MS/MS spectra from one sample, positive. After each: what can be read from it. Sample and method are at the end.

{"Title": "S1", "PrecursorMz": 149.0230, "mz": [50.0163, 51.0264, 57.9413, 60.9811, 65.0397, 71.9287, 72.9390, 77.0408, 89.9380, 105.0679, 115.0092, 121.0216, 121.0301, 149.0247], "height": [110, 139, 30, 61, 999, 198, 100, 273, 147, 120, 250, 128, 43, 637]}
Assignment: Best ion formula, uncertain: C8H5O3+. tR 1015 s.

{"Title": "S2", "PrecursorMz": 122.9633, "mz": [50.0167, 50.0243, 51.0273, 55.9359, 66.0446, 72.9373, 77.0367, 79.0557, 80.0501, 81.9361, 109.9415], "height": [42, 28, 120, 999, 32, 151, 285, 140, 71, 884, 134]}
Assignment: Reads as inorganic or metal-containing ion. (p = 0.80). tR 1016 s.

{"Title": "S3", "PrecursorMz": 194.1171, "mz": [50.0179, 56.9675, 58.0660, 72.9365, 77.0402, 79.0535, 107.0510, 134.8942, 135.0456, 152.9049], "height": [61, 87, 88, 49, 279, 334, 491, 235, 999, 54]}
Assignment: Best ion formula, uncertain: C11H16NO2+. The call may need more than this one scan. Much of the strong signal is not assigned to this ion. tR 1019 s.

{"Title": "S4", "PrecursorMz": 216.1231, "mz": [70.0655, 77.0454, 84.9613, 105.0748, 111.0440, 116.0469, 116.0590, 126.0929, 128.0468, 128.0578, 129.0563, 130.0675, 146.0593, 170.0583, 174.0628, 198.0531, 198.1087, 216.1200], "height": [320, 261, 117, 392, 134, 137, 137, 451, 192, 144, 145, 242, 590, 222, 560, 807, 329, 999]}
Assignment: Neutral losses: C6H10O4 to 70.0655. Fragments with one fitting formula: 70.0655 C4H8N+. tR 1019 s.

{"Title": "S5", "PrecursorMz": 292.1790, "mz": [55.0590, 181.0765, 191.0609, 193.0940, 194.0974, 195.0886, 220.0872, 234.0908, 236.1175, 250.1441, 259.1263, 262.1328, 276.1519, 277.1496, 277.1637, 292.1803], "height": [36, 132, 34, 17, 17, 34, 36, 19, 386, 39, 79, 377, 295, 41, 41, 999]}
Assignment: Neutral losses: C4H8 to 236.1175. Ranked ion formulas (unconfirmed): C19H22N3+, score 0.30. tR 1020 s.

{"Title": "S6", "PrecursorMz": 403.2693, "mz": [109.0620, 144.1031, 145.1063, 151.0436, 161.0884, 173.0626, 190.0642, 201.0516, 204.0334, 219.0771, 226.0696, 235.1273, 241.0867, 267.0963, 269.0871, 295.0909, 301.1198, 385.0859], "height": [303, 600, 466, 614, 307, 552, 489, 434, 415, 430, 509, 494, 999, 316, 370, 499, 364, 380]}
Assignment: Fragments with one fitting formula: 144.1031 C7H14NO2+. tR 1021 s.

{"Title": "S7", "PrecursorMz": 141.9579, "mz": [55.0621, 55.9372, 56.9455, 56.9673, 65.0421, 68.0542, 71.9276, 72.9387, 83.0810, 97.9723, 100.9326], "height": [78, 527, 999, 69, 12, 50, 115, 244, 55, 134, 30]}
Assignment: Reads as inorganic or metal-containing ion. (p = 0.80). tR 1021 s.

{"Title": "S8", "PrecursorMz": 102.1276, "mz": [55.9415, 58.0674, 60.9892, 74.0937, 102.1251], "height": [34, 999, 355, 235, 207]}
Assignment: The ion is C6H16N+. Much of the strong signal is not assigned to this ion. tR 1022 s.

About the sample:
Source given for the study: vinegar
MS platform: Agilent 5977B,  TripleTOF5600
Run details: material: commercial vinegar
Dataset: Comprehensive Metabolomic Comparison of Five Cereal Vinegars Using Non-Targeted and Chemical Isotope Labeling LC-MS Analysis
